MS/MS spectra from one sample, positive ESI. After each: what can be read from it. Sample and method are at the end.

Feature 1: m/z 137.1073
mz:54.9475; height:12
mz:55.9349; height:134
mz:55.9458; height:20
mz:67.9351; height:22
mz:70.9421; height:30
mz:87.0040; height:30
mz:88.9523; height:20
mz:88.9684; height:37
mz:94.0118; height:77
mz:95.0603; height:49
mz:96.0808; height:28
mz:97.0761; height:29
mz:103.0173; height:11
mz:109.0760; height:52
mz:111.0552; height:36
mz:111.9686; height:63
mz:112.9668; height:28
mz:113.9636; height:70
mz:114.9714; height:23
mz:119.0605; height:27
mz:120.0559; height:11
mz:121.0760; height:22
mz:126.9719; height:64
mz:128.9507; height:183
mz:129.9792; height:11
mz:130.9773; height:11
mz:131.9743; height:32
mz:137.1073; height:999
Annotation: Ion C8H13N2+, likely [M+H]+ of C8H12N2; structure open. Observed at 494 s.

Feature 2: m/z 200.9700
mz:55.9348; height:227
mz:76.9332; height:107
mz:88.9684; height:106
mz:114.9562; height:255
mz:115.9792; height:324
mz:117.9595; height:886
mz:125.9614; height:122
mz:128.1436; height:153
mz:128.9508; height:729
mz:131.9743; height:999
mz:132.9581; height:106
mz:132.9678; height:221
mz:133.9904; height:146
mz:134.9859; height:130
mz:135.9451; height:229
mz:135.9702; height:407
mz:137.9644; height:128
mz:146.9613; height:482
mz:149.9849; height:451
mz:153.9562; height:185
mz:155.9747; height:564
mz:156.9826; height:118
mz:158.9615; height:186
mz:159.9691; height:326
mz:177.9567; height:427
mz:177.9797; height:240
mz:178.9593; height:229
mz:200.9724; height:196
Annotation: Reads as inorganic or metal-containing ion. Confidence 0.80. Observed at 495 s.

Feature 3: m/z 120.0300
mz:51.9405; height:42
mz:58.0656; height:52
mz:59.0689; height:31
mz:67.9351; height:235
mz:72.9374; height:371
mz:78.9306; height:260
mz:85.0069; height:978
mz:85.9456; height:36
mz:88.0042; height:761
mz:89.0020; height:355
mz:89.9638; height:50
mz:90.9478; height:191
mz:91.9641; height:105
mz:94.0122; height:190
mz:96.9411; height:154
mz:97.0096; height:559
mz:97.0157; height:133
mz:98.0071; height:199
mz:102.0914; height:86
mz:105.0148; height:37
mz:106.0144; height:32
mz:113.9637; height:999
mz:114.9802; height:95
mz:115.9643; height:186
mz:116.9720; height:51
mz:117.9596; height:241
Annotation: Losses from the precursor: CH4O to 88.0042. Observed at 495 s.

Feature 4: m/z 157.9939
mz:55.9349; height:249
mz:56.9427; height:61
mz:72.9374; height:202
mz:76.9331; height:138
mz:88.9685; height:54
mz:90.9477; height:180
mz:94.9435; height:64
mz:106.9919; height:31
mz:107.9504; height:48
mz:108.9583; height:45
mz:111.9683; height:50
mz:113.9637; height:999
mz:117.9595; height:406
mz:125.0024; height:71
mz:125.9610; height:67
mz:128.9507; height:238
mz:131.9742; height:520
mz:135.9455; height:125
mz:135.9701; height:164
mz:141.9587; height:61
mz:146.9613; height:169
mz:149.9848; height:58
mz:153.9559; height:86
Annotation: Reads as inorganic or metal-containing ion. Confidence 0.80. Observed at 497 s.

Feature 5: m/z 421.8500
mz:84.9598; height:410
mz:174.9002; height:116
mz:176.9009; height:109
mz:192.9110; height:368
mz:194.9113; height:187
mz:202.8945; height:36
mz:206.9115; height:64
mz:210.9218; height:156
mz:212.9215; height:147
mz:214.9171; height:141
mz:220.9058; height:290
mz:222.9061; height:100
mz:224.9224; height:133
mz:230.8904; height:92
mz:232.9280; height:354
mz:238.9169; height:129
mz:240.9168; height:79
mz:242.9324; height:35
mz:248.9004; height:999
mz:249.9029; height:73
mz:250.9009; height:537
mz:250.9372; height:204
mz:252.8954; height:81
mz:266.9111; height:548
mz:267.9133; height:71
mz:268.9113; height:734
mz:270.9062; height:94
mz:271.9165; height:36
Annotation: Reads as inorganic or metal-containing ion. Confidence 0.80. Observed at 500 s.

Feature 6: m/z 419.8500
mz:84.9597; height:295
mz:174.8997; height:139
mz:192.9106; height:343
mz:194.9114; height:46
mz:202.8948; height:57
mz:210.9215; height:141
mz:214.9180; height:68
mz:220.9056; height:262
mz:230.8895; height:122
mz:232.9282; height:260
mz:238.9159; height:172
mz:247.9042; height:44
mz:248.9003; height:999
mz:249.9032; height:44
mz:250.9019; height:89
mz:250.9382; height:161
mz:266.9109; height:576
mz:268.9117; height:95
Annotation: Reads as inorganic or metal-containing ion. Confidence 0.80. Observed at 501 s.

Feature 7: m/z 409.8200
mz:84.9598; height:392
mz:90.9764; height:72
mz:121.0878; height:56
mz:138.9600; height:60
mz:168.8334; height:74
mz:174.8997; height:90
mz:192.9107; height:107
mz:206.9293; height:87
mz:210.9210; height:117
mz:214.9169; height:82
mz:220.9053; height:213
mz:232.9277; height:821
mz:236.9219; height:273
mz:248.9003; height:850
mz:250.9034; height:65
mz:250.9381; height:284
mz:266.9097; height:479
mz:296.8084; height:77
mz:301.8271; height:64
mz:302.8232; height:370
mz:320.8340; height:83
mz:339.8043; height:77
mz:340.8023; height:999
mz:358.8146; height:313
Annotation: Reads as inorganic or metal-containing ion. Confidence 0.80. Observed at 501 s.

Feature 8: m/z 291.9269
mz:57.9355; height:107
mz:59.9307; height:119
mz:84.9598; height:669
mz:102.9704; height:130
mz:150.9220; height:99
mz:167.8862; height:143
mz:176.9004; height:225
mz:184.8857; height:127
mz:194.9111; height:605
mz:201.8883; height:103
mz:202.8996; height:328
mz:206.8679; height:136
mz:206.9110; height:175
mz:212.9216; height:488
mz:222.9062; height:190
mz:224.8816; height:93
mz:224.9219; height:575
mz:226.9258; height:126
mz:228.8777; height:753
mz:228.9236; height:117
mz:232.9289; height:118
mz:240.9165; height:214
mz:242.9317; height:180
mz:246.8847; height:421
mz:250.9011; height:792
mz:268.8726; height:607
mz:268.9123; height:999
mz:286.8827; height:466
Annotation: Reads as inorganic or metal-containing ion. Confidence 0.80. Observed at 502 s.

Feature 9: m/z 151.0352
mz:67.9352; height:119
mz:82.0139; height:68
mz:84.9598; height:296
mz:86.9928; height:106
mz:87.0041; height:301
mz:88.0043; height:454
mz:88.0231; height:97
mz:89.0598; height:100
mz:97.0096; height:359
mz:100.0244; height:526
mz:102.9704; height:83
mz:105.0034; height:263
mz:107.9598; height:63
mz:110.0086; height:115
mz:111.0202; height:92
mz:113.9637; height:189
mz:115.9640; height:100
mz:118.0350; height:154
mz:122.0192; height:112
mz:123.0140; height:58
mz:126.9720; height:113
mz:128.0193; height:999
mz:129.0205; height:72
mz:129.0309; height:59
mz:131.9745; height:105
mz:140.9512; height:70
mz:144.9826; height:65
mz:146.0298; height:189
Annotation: Likely magnesium adduct ion: MgC5H7N2O2+. A better scan would help confirm this. Confidence 0.77. Observed at 503 s.

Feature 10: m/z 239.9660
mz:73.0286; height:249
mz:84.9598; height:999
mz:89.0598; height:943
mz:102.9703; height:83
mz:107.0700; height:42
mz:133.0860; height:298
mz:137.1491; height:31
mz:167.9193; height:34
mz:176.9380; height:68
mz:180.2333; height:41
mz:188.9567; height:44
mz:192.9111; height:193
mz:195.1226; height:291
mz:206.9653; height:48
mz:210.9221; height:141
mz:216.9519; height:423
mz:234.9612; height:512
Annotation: Likely calcium adduct ion: CaC3H6NO9+. Confidence 0.56. Observed at 504 s.

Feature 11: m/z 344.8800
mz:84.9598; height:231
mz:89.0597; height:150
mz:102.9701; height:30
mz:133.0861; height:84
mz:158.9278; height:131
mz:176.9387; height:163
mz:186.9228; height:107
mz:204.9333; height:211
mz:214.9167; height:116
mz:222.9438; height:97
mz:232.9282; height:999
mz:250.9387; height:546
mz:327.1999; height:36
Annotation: Reads as inorganic or metal-containing ion. Confidence 0.80. Observed at 506 s.

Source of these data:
Mass spectrometer: Q Exactive
Method: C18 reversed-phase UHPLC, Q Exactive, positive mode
Run type: blank
Study: EMP 500 Metabolomics
Tags: EMP500, Earth Microbiome Project, Metabolomics
Accession: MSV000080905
